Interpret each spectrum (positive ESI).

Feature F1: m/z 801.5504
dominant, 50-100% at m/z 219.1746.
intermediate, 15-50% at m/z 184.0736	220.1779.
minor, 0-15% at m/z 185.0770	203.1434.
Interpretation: Ion C48H73N4O6+, likely [M+NH4]+ of C48H69N3O6; structure open. This ion alone may not settle the call. tR 836 s.
Annotated peaks: 219.1746 C15H23O+

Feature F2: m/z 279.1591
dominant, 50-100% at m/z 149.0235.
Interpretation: Ion C16H23O4+, likely [M+H]+ of C16H22O4; structure open. Class: Benzene and substituted derivatives. tR 781 s.
Candidates for C16H22O4 [M+H]+, with the chance of each: 0.27 Dibutyl phthalate, CCCCOC(=O)c1ccccc1C(=O)OCCCC; 0.06 Diisobutyl phthalate, CC(C)COC(=O)c1ccccc1C(=O)OCC(C)C; 0.05 Octyl hydrogen phthalate, CCCCCCCCOC(=O)c1ccccc1C(=O)O; 0.62 none of these
Annotated peaks: 149.0235 C8H5O3+

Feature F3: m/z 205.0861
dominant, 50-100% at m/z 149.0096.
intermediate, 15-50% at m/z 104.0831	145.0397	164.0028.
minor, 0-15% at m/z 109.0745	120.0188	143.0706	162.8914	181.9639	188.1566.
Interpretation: Tentative composition C12H13O3+. A better scan would help confirm this. Much of the strong signal is not assigned to this ion. tR 786 s.

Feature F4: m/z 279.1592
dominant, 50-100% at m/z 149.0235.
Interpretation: Ion C16H23O4+, likely [M+H]+ of C16H22O4; structure open. Class: Benzene and substituted derivatives. tR 771 s.
Candidates for C16H22O4 [M+H]+, with the chance of each: 0.27 Dibutyl phthalate, CCCCOC(=O)c1ccccc1C(=O)OCCCC; 0.06 Diisobutyl phthalate, CC(C)COC(=O)c1ccccc1C(=O)OCC(C)C; 0.05 Octyl hydrogen phthalate, CCCCCCCCOC(=O)c1ccccc1C(=O)O; 0.62 none of these
Annotated peaks: 149.0235 C8H5O3+

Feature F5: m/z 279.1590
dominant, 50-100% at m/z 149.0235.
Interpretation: Ion C16H23O4+, likely [M+H]+ of C16H22O4; structure open. Class: Benzene and substituted derivatives. tR 749 s.
Candidates for C16H22O4 [M+H]+, with the chance of each: 0.29 Dibutyl phthalate, CCCCOC(=O)c1ccccc1C(=O)OCCCC; 0.07 Diisobutyl phthalate, CC(C)COC(=O)c1ccccc1C(=O)OCC(C)C; 0.06 Octyl hydrogen phthalate, CCCCCCCCOC(=O)c1ccccc1C(=O)O; 0.58 none of these
Annotated peaks: 149.0235 C8H5O3+

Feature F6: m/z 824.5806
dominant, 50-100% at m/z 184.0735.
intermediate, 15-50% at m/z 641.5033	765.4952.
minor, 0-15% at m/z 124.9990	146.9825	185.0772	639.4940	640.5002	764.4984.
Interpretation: Probably PC 38:5;O, C46H82NO9P, as [M+H]+. tR 819 s.
Annotated peaks: 641.5033 C41H70O3P+; 640.5002 C41H69O3P+•; 639.4940 C34H72O8P+; 184.0735 C5H15NO4P+

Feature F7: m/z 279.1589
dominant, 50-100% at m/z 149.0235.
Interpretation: Ion C16H23O4+, likely [M+H]+ of C16H22O4; structure open. tR 804 s.
Candidates for C16H22O4 [M+H]+, with the chance of each: 0.27 Dibutyl phthalate, CCCCOC(=O)c1ccccc1C(=O)OCCCC; 0.06 Diisobutyl phthalate, CC(C)COC(=O)c1ccccc1C(=O)OCC(C)C; 0.05 Octyl hydrogen phthalate, CCCCCCCCOC(=O)c1ccccc1C(=O)O; 0.62 none of these
Annotated peaks: 149.0235 C8H5O3+

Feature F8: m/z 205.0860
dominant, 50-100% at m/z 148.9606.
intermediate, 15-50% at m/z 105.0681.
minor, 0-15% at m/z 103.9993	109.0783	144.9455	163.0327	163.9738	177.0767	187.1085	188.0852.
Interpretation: Tentative composition C12H13O3+. A better scan would help confirm this. Much of the strong signal is not assigned to this ion. tR 769 s.

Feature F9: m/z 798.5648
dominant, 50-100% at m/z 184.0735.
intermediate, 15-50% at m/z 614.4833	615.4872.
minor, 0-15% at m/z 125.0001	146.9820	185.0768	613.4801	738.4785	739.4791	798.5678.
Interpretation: Probably PC 36:4;O, C44H80NO9P, as [M+H]+. tR 777 s.
Annotated peaks: 798.5678 precursor; 615.4872 C38H65NO5+•; 614.4833 C39H67O3P+•; 613.4801 C32H70O8P+; 184.0735 C5H15NO4P+

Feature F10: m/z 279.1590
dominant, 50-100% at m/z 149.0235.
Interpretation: Ion C16H23O4+, likely [M+H]+ of C16H22O4; structure open. Class: Benzene and substituted derivatives. tR 833 s.
Candidates for C16H22O4 [M+H]+, with the chance of each: 0.27 Dibutyl phthalate, CCCCOC(=O)c1ccccc1C(=O)OCCCC; 0.08 Diisobutyl phthalate, CC(C)COC(=O)c1ccccc1C(=O)OCC(C)C; 0.07 Octyl hydrogen phthalate, CCCCCCCCOC(=O)c1ccccc1C(=O)O; 0.58 none of these
Annotated peaks: 149.0235 C8H5O3+

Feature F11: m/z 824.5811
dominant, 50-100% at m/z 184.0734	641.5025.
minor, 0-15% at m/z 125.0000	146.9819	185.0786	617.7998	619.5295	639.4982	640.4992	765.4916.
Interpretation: Probably PC 38:5;O, C46H82NO9P, as [M+H]+. tR 787 s.
Annotated peaks: 641.5025 C40H67NO5+•; 640.4992 C41H69O3P+•; 184.0734 C5H15NO4P+

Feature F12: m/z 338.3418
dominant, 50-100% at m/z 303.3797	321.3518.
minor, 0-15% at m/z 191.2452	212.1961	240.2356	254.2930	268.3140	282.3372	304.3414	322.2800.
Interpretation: Composition C22H44NO+; not identified further. A better scan would help confirm this. Much of the strong signal is not assigned to this ion. tR 822 s.

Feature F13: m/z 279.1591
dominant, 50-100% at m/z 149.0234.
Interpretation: Ion C16H23O4+, likely [M+H]+ of C16H22O4; structure open. Class: Benzene and substituted derivatives. tR 824 s.
Candidates for C16H22O4 [M+H]+, with the chance of each: 0.27 Dibutyl phthalate, CCCCOC(=O)c1ccccc1C(=O)OCCCC; 0.07 Diisobutyl phthalate, CC(C)COC(=O)c1ccccc1C(=O)OCC(C)C; 0.06 Octyl hydrogen phthalate, CCCCCCCCOC(=O)c1ccccc1C(=O)O; 0.60 none of these
Annotated peaks: 149.0234 C8H5O3+

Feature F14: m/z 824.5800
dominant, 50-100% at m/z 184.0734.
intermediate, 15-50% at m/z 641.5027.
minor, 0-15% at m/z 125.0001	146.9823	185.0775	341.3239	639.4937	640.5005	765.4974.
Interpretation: Probably PC 38:5;O, C46H82NO9P, as [M+H]+. tR 800 s.
Annotated peaks: 641.5027 C40H67NO5+•; 639.4937 C34H72O8P+; 184.0734 C5H15NO4P+

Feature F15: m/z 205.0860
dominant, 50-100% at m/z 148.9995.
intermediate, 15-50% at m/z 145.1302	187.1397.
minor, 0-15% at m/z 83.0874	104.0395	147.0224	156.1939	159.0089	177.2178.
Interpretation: Tentative composition C12H13O3+. A better scan would help confirm this. Much of the strong signal is not assigned to this ion. tR 756 s.

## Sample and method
Source: Homo sapiens
MS platform: LTQ Velos ETD
Sample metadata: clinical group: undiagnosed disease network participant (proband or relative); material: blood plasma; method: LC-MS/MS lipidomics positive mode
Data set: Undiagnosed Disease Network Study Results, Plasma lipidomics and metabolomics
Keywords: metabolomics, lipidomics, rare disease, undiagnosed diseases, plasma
